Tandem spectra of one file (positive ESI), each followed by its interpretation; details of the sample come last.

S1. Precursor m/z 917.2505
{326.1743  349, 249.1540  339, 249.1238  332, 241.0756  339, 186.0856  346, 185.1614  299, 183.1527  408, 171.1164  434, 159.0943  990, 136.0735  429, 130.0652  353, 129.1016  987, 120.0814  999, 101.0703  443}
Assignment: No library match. No formula scored well. Low-mass fragments fit 171.1164 C13H15+, 130.0652 C9H8N+, 101.0703 C4H9N2O+. Often a marker: 130.0652 (indole methylene); isomers are possible. RT 8.3 min.

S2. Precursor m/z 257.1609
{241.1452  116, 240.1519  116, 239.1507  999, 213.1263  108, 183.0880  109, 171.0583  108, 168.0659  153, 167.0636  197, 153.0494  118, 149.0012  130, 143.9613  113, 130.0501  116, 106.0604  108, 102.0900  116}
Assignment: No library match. Formula candidates: C11H21N4O3+ 0.18. Precursor loses H2O to 239.1507. RT 14.5 min.

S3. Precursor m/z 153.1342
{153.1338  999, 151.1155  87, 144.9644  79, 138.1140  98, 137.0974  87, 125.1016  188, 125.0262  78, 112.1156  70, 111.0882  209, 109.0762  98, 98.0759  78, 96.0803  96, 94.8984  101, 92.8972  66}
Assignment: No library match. No formula scored well. Precursor loses C3H6 to 111.0882. RT 14.8 min.

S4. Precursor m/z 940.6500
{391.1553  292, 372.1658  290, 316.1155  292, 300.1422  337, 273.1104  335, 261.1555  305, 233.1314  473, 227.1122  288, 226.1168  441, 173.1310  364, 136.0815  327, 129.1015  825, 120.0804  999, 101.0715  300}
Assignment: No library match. No formula scored well. Low-mass fragments fit 101.0715 C4H9N2O+. RT 8.4 min.

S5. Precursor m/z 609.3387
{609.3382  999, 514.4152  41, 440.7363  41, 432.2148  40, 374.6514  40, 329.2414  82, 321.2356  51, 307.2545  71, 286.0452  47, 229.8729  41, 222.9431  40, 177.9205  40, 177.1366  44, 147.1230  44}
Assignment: Ion formula probably C34H50NaO8+. Another ion of the same compound would help confirm this. RT 10.5 min.

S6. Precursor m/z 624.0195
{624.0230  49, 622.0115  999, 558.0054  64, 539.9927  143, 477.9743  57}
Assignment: Reads as inorganic or metal-containing ion. RT 15.6 min.

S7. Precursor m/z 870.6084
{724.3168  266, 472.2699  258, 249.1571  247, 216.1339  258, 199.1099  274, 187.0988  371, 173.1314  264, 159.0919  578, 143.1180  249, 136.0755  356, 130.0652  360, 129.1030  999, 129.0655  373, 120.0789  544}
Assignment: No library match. No formula scored well. Low-mass fragments fit 130.0652 C9H8N+. Often a marker: 130.0652 (indole methylene); isomers are possible. RT 8.2 min.

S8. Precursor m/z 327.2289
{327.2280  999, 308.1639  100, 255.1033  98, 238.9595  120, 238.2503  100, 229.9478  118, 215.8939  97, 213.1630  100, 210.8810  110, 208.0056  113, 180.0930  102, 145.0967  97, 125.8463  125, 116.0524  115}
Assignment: Ion formula probably C22H31O2+. This scan alone may not settle the call. RT 13.6 min.

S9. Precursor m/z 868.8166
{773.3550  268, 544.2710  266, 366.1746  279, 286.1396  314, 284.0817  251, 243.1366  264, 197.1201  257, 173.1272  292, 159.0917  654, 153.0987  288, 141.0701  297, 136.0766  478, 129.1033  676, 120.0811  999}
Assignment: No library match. No formula scored well. Low-mass fragments fit 141.0701 C11H9+, 136.0766 C8H10NO+. Often a marker: 136.0766 (tyrosine immonium); isomers are possible. RT 8.4 min.

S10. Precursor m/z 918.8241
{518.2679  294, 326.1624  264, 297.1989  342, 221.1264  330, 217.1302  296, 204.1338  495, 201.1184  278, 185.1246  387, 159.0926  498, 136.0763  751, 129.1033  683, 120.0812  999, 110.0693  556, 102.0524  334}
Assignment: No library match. No formula scored well. Low-mass fragments fit 136.0763 C8H10NO+. Often a marker: 136.0763 (tyrosine immonium); isomers are possible. RT 8.2 min.

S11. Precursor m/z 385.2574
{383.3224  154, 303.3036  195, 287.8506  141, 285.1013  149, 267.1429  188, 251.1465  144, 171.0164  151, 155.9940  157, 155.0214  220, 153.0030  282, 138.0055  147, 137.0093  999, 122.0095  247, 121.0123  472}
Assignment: Ion formula probably C21H37O6+. Some main peaks are unassigned, so the spectrum may be mixed. RT 12.2 min.

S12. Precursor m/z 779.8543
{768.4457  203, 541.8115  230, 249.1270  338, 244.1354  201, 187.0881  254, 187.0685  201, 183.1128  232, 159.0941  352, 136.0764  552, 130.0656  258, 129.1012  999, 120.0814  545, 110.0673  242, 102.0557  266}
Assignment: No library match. No formula scored well. Low-mass fragments fit 136.0764 C8H10NO+, 130.0656 C9H8N+, 102.0557 C4H8NO2+. Often a marker: 136.0764 (tyrosine immonium), 130.0656 (indole methylene); isomers are possible. RT 8.3 min.

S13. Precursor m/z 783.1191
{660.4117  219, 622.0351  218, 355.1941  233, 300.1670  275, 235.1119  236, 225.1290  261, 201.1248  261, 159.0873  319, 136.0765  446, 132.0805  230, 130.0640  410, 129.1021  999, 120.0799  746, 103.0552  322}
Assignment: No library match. No formula scored well. Low-mass fragments fit 136.0765 C8H10NO+, 132.0805 C9H10N+. Often a marker: 136.0765 (tyrosine immonium); isomers are possible. RT 8.3 min.

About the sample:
Sample origin: Homo sapiens
Acquired on: maXis
Run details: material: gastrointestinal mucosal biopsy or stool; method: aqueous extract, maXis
Data set: Human dataset
